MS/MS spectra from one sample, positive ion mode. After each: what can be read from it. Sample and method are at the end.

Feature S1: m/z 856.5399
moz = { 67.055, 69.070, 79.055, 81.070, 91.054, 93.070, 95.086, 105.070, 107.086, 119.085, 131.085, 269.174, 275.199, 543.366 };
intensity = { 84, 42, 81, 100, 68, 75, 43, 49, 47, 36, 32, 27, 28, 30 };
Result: By mass alone: 131.085 C10H11+, 119.085 C9H11+, 107.086 C8H11+, 105.070 C8H9+, 95.086 C7H11+, 93.070 C7H9+, 91.054 C7H7+, 81.070 C6H9+, 79.055 C6H7+, 69.070 C5H9+. Commonly read as 91.054 (benzyl or tropylium), though other structures fit. Collision energy 27.5.

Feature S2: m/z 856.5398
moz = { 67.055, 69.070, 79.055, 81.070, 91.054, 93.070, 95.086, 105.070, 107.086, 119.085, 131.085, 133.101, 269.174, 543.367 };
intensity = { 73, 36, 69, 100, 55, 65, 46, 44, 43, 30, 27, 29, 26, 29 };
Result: By mass alone: 133.101 C10H13+, 131.085 C10H11+, 119.085 C9H11+, 107.086 C8H11+, 105.070 C8H9+, 95.086 C7H11+, 93.070 C7H9+, 91.054 C7H7+, 81.070 C6H9+, 79.055 C6H7+. Commonly read as 91.054 (benzyl or tropylium), though other structures fit. Collision energy 27.5.

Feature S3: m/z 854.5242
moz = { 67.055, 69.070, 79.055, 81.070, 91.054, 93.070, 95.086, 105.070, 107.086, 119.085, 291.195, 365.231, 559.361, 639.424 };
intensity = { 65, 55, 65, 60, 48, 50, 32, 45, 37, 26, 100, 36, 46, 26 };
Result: By mass alone: 119.085 C9H11+, 107.086 C8H11+, 105.070 C8H9+, 95.086 C7H11+, 93.070 C7H9+, 91.054 C7H7+, 81.070 C6H9+, 79.055 C6H7+. Commonly read as 91.054 (benzyl or tropylium), though other structures fit. Collision energy 27.5.

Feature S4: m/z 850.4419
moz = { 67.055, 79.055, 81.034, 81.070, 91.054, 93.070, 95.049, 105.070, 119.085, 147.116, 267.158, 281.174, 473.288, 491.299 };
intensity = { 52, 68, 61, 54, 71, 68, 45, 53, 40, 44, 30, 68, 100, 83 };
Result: Ion C40H68NO18+, likely [M+NH4]+ of C40H64O18; structure open. Estimated probability 0.85. Collision energy 27.5.
Peaks: 491.299: C28H43O7+; 473.288: C28H41O6+; 281.174: C16H25O4+; 147.116: C11H15+; 119.085: C9H11+; 105.070: C8H9+; 95.049: C6H7O+; 93.070: C7H9+; 91.054: C7H7+; 81.070: C6H9+; 81.034: C5H5O+; 79.055: C6H7+; 67.055: C5H7+

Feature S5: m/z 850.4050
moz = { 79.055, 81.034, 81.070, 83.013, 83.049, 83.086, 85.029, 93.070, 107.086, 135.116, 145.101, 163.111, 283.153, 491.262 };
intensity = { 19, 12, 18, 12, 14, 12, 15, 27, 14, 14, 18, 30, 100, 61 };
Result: Ion C39H64NO19+, likely [M+NH4]+ of C39H60O19; structure open. Estimated probability 0.81. Collision energy 27.5.
Peaks: 491.262: C27H39O8+; 283.153: C15H23O5+; 163.111: C11H15O+; 145.101: C11H13+; 135.116: C10H15+; 107.086: C8H11+; 93.070: C7H9+; 85.029: C4H5O2+; 83.086: C6H11+; 83.049: C5H7O+; 83.013: C4H3O2+; 81.070: C6H9+; 81.034: C5H5O+; 79.055: C6H7+

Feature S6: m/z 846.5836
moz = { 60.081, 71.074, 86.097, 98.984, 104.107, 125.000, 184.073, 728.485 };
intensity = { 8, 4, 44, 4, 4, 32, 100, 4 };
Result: [M+H]+ of C45H84NO11P; a weak lead is CCCCCCCCCCCCCCCCC(=O)OC(COC(=O)CCCCCCC1C(O)CC(=O)C1C=CC(O)CCCCC)COP(=O)([O-])OCC[N+](C)(C)C or something close to it. Likely class: Glycerophospholipids. Estimated probability 0.51. Collision energy 27.5.
Peaks: 184.073: C5H15NO4P+; 125.000: C2H6O4P+; 86.097: C5H12N+; 60.081: C3H10N+

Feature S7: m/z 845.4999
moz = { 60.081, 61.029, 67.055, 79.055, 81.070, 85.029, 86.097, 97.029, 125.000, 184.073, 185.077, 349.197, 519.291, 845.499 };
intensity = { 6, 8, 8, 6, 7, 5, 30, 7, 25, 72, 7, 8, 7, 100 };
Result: By mass alone: 97.029 C5H5O2+, 86.097 C5H12N+, 85.029 C4H5O2+, 81.070 C6H9+, 79.055 C6H7+. Collision energy 27.5.

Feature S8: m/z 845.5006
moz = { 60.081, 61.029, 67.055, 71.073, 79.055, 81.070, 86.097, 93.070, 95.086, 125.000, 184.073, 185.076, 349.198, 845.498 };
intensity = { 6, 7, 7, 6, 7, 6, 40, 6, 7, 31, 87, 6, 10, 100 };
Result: By mass alone: 95.086 C7H11+, 93.070 C7H9+, 86.097 C5H12N+, 79.055 C6H7+. Collision energy 27.5.

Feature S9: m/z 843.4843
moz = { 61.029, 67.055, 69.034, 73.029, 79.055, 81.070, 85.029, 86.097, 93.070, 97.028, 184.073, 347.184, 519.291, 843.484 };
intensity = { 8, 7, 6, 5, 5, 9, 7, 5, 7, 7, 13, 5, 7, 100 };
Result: By mass alone: 97.028 C5H5O2+, 93.070 C7H9+, 85.029 C4H5O2+, 81.070 C6H9+, 79.055 C6H7+, 73.029 C3H5O2+. Collision energy 27.5.

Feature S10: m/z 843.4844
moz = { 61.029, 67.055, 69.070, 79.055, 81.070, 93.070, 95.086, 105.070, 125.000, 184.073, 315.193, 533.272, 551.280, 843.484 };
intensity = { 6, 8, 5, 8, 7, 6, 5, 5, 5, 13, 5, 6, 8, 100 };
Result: By mass alone: 105.070 C8H9+, 95.086 C7H11+, 93.070 C7H9+, 81.070 C6H9+, 79.055 C6H7+, 69.070 C5H9+. Collision energy 27.5.

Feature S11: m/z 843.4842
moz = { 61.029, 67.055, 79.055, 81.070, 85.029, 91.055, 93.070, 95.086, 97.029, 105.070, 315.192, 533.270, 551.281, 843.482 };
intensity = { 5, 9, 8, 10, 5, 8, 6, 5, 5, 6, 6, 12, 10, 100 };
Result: By mass alone: 105.070 C8H9+, 97.029 C5H5O2+, 95.086 C7H11+, 93.070 C7H9+, 91.055 C7H7+, 85.029 C4H5O2+, 81.070 C6H9+, 79.055 C6H7+. Commonly read as 91.055 (benzyl or tropylium), though other structures fit. Collision energy 27.5.

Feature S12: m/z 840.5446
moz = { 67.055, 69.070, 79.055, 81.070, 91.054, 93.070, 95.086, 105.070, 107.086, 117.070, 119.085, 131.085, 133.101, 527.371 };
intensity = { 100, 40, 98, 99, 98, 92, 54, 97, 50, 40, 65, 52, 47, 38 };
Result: By mass alone: 133.101 C10H13+, 131.085 C10H11+, 119.085 C9H11+, 117.070 C9H9+, 107.086 C8H11+, 105.070 C8H9+, 95.086 C7H11+, 93.070 C7H9+, 91.054 C7H7+, 81.070 C6H9+, 79.055 C6H7+. Commonly read as 91.054 (benzyl or tropylium), though other structures fit. Collision energy 27.5.

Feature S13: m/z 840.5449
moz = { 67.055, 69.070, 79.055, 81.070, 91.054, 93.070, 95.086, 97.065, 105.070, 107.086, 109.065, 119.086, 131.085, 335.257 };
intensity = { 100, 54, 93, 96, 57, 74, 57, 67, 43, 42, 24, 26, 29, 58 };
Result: By mass alone: 131.085 C10H11+, 119.086 C9H11+, 109.065 C7H9O+, 107.086 C8H11+, 105.070 C8H9+, 97.065 C6H9O+, 95.086 C7H11+, 93.070 C7H9+, 91.054 C7H7+, 81.070 C6H9+, 79.055 C6H7+. Commonly read as 91.054 (benzyl or tropylium), though other structures fit. Collision energy 27.5.

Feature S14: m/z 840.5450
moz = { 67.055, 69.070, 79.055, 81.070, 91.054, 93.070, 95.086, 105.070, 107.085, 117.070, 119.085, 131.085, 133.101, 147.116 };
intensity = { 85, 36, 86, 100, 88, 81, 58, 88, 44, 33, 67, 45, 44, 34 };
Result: By mass alone: 147.116 C11H15+, 133.101 C10H13+, 131.085 C10H11+, 119.085 C9H11+, 117.070 C9H9+, 107.085 C8H11+, 105.070 C8H9+, 95.086 C7H11+, 93.070 C7H9+, 91.054 C7H7+, 81.070 C6H9+, 79.055 C6H7+, 69.070 C5H9+. Commonly read as 91.054 (benzyl or tropylium), though other structures fit. Collision energy 27.5.

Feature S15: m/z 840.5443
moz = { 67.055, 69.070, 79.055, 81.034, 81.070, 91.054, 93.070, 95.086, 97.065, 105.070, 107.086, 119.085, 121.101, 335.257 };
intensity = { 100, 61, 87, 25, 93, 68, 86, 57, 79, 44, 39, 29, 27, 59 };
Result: By mass alone: 121.101 C9H13+, 119.085 C9H11+, 107.086 C8H11+, 105.070 C8H9+, 97.065 C6H9O+, 95.086 C7H11+, 93.070 C7H9+, 91.054 C7H7+, 81.070 C6H9+, 81.034 C5H5O+, 79.055 C6H7+. Commonly read as 91.054 (benzyl or tropylium), though other structures fit. Collision energy 27.5.

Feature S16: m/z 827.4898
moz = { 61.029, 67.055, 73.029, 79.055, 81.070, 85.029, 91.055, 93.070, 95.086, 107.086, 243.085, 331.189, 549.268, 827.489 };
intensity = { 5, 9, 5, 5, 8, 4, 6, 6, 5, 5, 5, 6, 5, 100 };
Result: Ion C45H72NaO12+, likely [M+Na]+ of C45H72O12; structure open. Estimated probability 0.76. Collision energy 27.5.
Peaks: 827.489: precursor; 331.189: C18H28NaO4+; 243.085: C9H16NaO6+; 107.086: C8H11+; 95.086: C7H11+; 93.070: C7H9+; 91.055: C7H7+; 85.029: C4H5O2+; 81.070: C6H9+; 79.055: C6H7+; 73.029: C3H5O2+; 67.055: C5H7+; 61.029: C2H5O2+

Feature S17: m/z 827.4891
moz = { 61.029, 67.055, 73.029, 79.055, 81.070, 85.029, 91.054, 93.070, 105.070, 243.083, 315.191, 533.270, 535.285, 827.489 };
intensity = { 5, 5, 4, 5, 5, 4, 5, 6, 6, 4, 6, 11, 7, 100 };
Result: By mass alone: 105.070 C8H9+, 93.070 C7H9+, 91.054 C7H7+, 85.029 C4H5O2+, 81.070 C6H9+, 79.055 C6H7+, 73.029 C3H5O2+. Commonly read as 91.054 (benzyl or tropylium), though other structures fit. Collision energy 27.5.

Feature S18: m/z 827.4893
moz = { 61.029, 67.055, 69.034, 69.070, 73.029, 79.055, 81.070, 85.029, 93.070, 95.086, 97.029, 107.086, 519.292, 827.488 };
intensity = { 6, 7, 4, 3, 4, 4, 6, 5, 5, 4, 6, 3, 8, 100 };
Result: Ion C45H72NaO12+, likely [M+Na]+ of C45H72O12; structure open. Estimated probability 0.78. Collision energy 27.5.
Peaks: 827.488: precursor; 519.292: C27H44NaO8+; 107.086: C8H11+; 97.029: C5H5O2+; 95.086: C7H11+; 93.070: C7H9+; 85.029: C4H5O2+; 81.070: C6H9+; 79.055: C6H7+; 73.029: C3H5O2+; 69.070: C5H9+; 69.034: C4H5O+; 67.055: C5H7+; 61.029: C2H5O2+

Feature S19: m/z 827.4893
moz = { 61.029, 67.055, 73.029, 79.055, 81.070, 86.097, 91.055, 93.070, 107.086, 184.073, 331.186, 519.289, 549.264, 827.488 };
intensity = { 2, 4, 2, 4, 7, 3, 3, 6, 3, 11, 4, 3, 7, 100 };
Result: By mass alone: 107.086 C8H11+, 93.070 C7H9+, 86.097 C5H12N+, 79.055 C6H7+. Collision energy 27.5.

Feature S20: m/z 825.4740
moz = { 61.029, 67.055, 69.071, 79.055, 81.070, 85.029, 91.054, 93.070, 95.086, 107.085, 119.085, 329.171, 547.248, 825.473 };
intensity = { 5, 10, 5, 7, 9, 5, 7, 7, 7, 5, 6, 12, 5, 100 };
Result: By mass alone: 119.085 C9H11+, 107.085 C8H11+, 95.086 C7H11+, 93.070 C7H9+, 91.054 C7H7+, 85.029 C4H5O2+, 81.070 C6H9+, 79.055 C6H7+. Commonly read as 91.054 (benzyl or tropylium), though other structures fit. Collision energy 27.5.

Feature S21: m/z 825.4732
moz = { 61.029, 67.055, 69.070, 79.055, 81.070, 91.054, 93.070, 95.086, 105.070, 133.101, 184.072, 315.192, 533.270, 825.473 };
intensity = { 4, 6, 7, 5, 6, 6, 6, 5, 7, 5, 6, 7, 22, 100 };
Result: By mass alone: 133.101 C10H13+, 105.070 C8H9+, 95.086 C7H11+, 93.070 C7H9+, 91.054 C7H7+, 81.070 C6H9+, 79.055 C6H7+, 69.070 C5H9+. Commonly read as 91.054 (benzyl or tropylium), though other structures fit. Collision energy 27.5.

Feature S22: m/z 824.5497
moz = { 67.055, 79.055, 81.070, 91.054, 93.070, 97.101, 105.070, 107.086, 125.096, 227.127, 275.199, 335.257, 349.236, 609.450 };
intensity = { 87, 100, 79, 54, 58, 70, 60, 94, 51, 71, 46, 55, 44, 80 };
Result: By mass alone: 125.096 C8H13O+, 107.086 C8H11+, 105.070 C8H9+, 97.101 C7H13+, 93.070 C7H9+, 91.054 C7H7+, 81.070 C6H9+, 79.055 C6H7+. Commonly read as 91.054 (benzyl or tropylium), though other structures fit. Collision energy 27.5.

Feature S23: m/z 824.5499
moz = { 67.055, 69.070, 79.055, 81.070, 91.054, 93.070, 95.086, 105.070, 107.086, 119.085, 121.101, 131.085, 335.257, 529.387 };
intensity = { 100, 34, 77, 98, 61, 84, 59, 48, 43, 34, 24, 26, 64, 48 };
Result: By mass alone: 131.085 C10H11+, 121.101 C9H13+, 119.085 C9H11+, 107.086 C8H11+, 105.070 C8H9+, 95.086 C7H11+, 93.070 C7H9+, 91.054 C7H7+, 81.070 C6H9+, 79.055 C6H7+. Commonly read as 91.054 (benzyl or tropylium), though other structures fit. Collision energy 27.5.

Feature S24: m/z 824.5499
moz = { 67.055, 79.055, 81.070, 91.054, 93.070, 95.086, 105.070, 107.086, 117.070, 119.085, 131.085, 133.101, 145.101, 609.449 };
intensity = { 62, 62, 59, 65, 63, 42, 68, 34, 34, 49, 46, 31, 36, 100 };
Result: Best ion formula, uncertain: C45H78NO12+. Estimated probability 0.51. Collision energy 27.5.
Peaks: 145.101: C11H13+; 133.101: C10H13+; 131.085: C10H11+; 119.085: C9H11+; 117.070: C9H9+; 107.086: C8H11+; 105.070: C8H9+; 95.086: C7H11+; 93.070: C7H9+; 91.054: C7H7+; 81.070: C6H9+; 79.055: C6H7+; 67.055: C5H7+

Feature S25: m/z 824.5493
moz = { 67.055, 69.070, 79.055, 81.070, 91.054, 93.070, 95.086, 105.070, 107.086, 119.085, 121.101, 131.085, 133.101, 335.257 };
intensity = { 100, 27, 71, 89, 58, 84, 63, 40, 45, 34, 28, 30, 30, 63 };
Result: By mass alone: 133.101 C10H13+, 131.085 C10H11+, 121.101 C9H13+, 119.085 C9H11+, 107.086 C8H11+, 105.070 C8H9+, 95.086 C7H11+, 93.070 C7H9+, 91.054 C7H7+, 81.070 C6H9+, 79.055 C6H7+, 69.070 C5H9+. Commonly read as 91.054 (benzyl or tropylium), though other structures fit. Collision energy 27.5.

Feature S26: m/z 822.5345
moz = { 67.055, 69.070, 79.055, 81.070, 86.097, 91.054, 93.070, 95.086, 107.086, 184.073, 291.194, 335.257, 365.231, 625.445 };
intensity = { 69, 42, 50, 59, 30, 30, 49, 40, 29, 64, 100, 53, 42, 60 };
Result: By mass alone: 107.086 C8H11+, 95.086 C7H11+, 93.070 C7H9+, 91.054 C7H7+, 86.097 C5H12N+, 81.070 C6H9+, 79.055 C6H7+, 69.070 C5H9+. Commonly read as 91.054 (benzyl or tropylium), though other structures fit. Collision energy 27.5.

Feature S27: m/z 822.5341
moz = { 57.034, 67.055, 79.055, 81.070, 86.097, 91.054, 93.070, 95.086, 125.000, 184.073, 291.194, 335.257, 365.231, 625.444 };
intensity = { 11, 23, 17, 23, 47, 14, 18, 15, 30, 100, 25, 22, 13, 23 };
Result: By mass alone: 95.086 C7H11+, 93.070 C7H9+, 91.054 C7H7+, 86.097 C5H12N+, 81.070 C6H9+, 79.055 C6H7+. Collision energy 27.5.

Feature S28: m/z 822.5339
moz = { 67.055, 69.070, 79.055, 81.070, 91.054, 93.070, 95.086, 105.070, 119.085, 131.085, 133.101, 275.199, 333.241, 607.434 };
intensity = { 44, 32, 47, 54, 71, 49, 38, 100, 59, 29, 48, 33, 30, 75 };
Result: By mass alone: 133.101 C10H13+, 131.085 C10H11+, 119.085 C9H11+, 105.070 C8H9+, 95.086 C7H11+, 93.070 C7H9+, 91.054 C7H7+, 81.070 C6H9+, 79.055 C6H7+, 69.070 C5H9+. Commonly read as 91.054 (benzyl or tropylium), though other structures fit. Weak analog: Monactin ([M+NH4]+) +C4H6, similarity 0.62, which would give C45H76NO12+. Collision energy 27.5.

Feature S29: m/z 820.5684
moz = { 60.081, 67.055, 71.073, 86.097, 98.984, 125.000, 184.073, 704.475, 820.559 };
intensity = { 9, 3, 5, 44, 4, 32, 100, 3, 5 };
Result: Best ion formula, uncertain: C43H83NO11P+. Likely class: Glycerophospholipids. Estimated probability 0.63. Collision energy 27.5.
Peaks: 184.073: C5H15NO4P+; 125.000: C2H6O4P+; 86.097: C5H12N+; 60.081: C3H10N+

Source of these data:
Organism listed for the study: Nerium oleander
MS platform: Q Exactive
Data set: Reference metabolome of Nerium oleander, several tissues, redundant spectra removed
